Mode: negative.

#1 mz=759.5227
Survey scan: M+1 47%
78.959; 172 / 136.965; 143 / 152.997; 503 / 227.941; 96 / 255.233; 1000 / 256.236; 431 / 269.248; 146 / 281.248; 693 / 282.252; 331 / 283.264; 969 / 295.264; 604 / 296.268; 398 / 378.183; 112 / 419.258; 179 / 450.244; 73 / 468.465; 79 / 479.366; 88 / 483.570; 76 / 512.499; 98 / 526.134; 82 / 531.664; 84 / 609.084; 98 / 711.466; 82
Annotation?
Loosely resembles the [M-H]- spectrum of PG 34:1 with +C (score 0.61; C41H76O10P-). RT 1254 s. Collision energy 30.

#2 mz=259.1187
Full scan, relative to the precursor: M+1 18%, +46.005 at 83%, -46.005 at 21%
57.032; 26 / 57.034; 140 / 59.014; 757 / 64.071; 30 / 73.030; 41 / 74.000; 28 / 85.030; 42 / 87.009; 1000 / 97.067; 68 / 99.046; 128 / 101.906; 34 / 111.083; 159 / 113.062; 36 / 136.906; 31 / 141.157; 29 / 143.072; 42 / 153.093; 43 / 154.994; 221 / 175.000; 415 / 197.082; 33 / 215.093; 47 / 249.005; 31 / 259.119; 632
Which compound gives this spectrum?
Best ion formula, uncertain: C12H19O6-. RT 1276 s. Collision energy 30.
Peaks:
  57.034: C3H5O-
  59.014: C2H3O2-
  73.030: C3H5O2-
  85.030: C4H5O2-
  87.009: C3H3O3-
  97.067: C6H9O-
  99.046: C5H7O2-
  111.083: C7H11O-
  143.072: C7H11O3-
  153.093: C9H13O2-
  215.093: C10H15O5- loss of C2H4O
  259.119: C12H19O6- precursor

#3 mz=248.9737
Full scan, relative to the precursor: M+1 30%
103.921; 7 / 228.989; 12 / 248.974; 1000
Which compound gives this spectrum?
Reads as inorganic or metal-containing ion. A better scan would help confirm this. RT 1282 s. Collision energy 30.

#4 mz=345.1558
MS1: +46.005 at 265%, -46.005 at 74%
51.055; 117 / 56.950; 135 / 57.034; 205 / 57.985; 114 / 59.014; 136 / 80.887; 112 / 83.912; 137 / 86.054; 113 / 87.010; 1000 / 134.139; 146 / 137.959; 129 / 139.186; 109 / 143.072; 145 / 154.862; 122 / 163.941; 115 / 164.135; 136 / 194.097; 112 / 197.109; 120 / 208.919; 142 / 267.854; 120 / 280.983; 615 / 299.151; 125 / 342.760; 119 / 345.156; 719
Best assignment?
Best ion formula, uncertain: C16H25O8-. Some main peaks are unassigned, so the spectrum may be mixed. RT 1285 s. Collision energy 30.

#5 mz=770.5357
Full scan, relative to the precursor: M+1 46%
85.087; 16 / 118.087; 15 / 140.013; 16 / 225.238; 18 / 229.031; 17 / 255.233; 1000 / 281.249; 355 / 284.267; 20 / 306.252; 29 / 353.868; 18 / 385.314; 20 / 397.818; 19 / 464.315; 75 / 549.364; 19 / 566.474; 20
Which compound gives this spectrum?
Likely the lipid PE O-34:1 (C39H78NO7P, [M-H+HCOONa]-). Another ion of the same compound would help confirm this. RT 1291 s. Collision energy 30.
Peaks:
  255.233: C16H31O2-
  281.249: C18H33O2-

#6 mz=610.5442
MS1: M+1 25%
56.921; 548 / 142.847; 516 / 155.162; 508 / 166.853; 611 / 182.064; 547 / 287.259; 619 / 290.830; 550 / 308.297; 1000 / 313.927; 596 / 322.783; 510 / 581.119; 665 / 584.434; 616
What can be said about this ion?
Composition C37H72NO5-; not identified further. A better scan would help confirm this. Some main peaks are unassigned, so the spectrum may be mixed. RT 1297 s. Collision energy 30.

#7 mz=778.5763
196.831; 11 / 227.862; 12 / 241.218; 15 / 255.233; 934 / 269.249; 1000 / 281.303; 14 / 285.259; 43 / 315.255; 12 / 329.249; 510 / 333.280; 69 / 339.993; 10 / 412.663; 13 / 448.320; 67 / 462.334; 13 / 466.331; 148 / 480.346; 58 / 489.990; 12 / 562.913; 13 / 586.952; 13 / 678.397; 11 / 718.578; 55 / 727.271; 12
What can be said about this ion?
Tentatively the lipid PE O-40:5 (C45H82NO7P, [M-H]-). The spectrum may be mixed. RT 1303 s. Collision energy 30.
Peaks:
  255.233: C16H31O2-
  269.249: C17H33O2-
  285.259: C21H33-
  329.249: C22H33O2-
  333.280: C22H37O2-
  448.320: C23H47NO5P-
  466.331: C23H49NO6P-
  480.346: C24H51NO6P-

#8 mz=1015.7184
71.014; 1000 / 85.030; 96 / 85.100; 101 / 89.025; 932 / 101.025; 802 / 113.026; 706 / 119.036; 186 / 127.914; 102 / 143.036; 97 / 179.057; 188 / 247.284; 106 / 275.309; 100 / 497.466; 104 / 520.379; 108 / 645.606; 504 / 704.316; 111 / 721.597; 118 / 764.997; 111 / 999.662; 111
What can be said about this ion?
By mass alone: 89.025 C3H5O3-, 85.030 C4H5O2-, 71.014 C3H3O2-. Often a marker: 89.025 (lactate); isomers are possible. RT 1304 s. Collision energy 30.

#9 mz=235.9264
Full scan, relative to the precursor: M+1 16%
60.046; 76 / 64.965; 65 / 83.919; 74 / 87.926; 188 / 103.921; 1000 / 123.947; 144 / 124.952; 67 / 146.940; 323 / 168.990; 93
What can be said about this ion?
Reads as inorganic or metal-containing ion. RT 1307 s. Collision energy 30.

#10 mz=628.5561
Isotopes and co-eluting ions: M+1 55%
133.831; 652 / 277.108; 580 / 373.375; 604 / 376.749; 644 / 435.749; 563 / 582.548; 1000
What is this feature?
Reads as inorganic or metal-containing ion. RT 1317 s. Collision energy 30.

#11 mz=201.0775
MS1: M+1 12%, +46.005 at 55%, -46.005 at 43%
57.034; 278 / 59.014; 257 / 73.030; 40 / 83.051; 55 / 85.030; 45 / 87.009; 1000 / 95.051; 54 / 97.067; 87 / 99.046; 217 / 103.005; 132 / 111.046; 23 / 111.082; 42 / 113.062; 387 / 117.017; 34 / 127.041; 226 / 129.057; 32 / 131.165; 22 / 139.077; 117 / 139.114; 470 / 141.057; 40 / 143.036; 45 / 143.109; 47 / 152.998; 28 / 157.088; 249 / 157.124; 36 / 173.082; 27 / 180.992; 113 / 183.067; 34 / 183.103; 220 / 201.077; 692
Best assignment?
Best ion formula, uncertain: C9H13O5-. RT 1328 s. Collision energy 30.
Peaks:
  57.034: C3H5O-
  59.014: C2H3O2-
  83.051: C5H7O-
  85.030: C4H5O2-
  87.009: C3H3O3-
  95.051: C6H7O-
  97.067: C6H9O-
  99.046: C5H7O2-
  103.005: C3H3O4- loss of C6H10O
  111.082: C7H11O- loss of C2H2O4
  113.062: C6H9O2- loss of C3H4O3
  127.041: C6H7O3- loss of C3H6O2
  139.077: C8H11O2- loss of CH2O3
  141.057: C7H9O3- loss of C2H4O2
  143.036: C6H7O4- loss of C3H6O
  157.088: C8H13O3- loss of CO2
  201.077: C9H13O5- precursor

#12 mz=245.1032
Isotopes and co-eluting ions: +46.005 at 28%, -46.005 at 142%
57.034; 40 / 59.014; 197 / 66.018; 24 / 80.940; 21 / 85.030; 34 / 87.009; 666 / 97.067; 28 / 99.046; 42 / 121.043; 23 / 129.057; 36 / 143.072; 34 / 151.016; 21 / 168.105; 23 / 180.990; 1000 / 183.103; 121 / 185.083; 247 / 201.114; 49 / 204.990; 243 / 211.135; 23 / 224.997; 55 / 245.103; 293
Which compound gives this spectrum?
Losses from the precursor: C2H4O2 to 185.083. By mass alone: 87.009 C3H3O3-, 59.014 C2H3O2-. RT 1330 s. Collision energy 30.

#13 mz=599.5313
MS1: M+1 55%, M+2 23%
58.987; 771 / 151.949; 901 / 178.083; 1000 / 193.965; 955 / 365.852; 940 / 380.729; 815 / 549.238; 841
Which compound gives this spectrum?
Reads as inorganic or metal-containing ion. RT 1331 s. Collision energy 30.

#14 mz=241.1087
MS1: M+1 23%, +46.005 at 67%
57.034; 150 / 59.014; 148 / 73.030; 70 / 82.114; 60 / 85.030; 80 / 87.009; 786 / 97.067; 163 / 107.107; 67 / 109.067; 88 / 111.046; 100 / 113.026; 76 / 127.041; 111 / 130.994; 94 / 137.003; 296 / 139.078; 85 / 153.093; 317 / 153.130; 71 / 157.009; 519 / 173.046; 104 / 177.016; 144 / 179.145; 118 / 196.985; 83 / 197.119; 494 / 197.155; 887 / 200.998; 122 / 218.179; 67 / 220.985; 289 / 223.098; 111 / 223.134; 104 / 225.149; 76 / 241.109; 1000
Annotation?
Best ion formula, uncertain: C12H17O5-. Another ion of the same compound would help confirm this. RT 1331 s. Collision energy 30.

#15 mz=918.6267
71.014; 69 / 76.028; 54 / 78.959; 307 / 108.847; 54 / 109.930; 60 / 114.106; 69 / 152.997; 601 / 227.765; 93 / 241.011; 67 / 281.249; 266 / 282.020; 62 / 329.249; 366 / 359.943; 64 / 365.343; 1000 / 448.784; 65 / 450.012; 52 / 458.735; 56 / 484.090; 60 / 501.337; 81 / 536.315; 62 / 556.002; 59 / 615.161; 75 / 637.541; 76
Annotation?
Best ion formula, uncertain: C52H89NO10P-. A better scan would help confirm this. RT 1334 s. Collision energy 30.
Peaks:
  71.014: C3H3O2-
  78.959: O3P-
  152.997: C3H6O5P-
  241.011: C6H10O8P-
  281.249: C18H33O2-
  329.249: C22H33O2-
  365.343: C24H45O2-
  536.315: C29H47NO6P-
  637.541: C39H73O6-

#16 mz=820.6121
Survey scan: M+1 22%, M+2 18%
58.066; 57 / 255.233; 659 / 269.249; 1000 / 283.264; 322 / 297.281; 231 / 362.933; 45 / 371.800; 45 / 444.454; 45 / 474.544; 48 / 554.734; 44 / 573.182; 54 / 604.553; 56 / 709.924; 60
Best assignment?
Likely the lipid PC 35:0 (C43H86NO8P, [M+HCOO]-). A better scan would help confirm this. RT 1340 s. Collision energy 30.
Peaks:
  58.066: C3H8N-
  255.233: C16H31O2-
  269.249: C17H33O2-
  283.264: C18H35O2-
  297.281: C19H37O2-
  604.553: C35H74NO6-

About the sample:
Organism or sample type: Homo sapiens
MS platform: Thermo Q Exactive Orbitrap
This injection: extract: methanol/MTBE/water lipid extraction (upper MTBE phase); material: pancreatic cancer cells; strain: MiaPaCa-2; chromatography: Reversed phase; Cadenza CD-C18 HPLC column (3.0 μm) 2.0 mm i.d. x 150 mm length (Imtakt, CD025)
Data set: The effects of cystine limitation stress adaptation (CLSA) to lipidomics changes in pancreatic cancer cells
